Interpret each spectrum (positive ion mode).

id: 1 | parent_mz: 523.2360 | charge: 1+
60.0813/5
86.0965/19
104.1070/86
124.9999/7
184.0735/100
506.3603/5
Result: Fragments with one fitting formula: 104.1070 C5H14NO+, 86.0965 C5H12N+. No formula scored well. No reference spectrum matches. tR 6.8 min.

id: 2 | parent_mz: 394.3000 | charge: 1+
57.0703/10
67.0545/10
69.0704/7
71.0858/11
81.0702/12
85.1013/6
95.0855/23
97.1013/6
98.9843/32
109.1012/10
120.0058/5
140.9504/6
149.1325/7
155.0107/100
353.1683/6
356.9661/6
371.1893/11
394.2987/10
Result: Fragments with one fitting formula: 149.1325 C11H17+, 109.1012 C8H13+, 97.1013 C7H13+, 95.0855 C7H11+, 85.1013 C6H13+, 81.0702 C6H9+, 71.0858 C5H11+, 69.0704 C5H9+, 67.0545 C5H7+, 57.0703 C4H9+. No formula scored well. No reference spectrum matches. tR 7.0 min.

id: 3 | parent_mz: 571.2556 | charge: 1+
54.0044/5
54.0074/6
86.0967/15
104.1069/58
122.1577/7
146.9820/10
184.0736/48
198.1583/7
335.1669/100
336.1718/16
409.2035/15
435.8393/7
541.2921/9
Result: Losses from the precursor: C6H10O5 to 409.2035. Fragments with one fitting formula: 104.1069 C5H14NO+, 86.0967 C5H12N+. No formula scored well. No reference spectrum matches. tR 6.4 min.

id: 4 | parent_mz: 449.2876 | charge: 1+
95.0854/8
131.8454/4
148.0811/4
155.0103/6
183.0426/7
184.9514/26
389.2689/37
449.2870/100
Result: Tentative composition C24H42NaO6+. This scan alone may not settle the call. tR 7.9 min.
Peaks:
  95.0854 = C7H11+
  389.2689 = C24H37O4+ loss of H5NaO2
  449.2870 = C24H42NaO6+ precursor

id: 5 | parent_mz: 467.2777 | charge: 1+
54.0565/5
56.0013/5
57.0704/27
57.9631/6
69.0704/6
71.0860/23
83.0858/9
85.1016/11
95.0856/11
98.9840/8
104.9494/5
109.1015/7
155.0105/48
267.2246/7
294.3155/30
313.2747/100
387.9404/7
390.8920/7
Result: Tentative composition C22H44O8P+. tR 7.1 min.
Peaks:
  57.0704 = C4H9+
  69.0704 = C5H9+
  71.0860 = C5H11+
  83.0858 = C6H11+
  85.1016 = C6H13+
  95.0856 = C7H11+
  98.9840 = H4O4P+
  109.1015 = C8H13+
  155.0105 = C3H8O5P+
  313.2747 = C19H37O3+ loss of C3H7O5P

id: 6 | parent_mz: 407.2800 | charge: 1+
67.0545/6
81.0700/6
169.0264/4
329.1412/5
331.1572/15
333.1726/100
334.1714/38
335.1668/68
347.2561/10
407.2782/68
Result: Fragments with one fitting formula: 81.0700 C6H9+, 67.0545 C5H7+. No formula scored well. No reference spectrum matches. tR 7.4 min.

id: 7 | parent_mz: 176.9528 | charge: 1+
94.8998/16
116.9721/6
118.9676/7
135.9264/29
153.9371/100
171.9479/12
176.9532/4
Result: Reads as inorganic or metal-containing ion. tR 7.6 min.

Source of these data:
Species: Mus musculus
Instrument: Q Exactive
Study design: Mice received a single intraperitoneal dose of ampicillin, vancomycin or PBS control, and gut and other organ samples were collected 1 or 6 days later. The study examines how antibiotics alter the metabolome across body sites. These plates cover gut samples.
Sample metadata: method: reverse phase C18, positive ESI, Q Exactive; material: stomach; extract: methanol-water (1:1)
Data set: ABX 3D Mouse Plates 1-16
Keywords: 3DMouse
Repository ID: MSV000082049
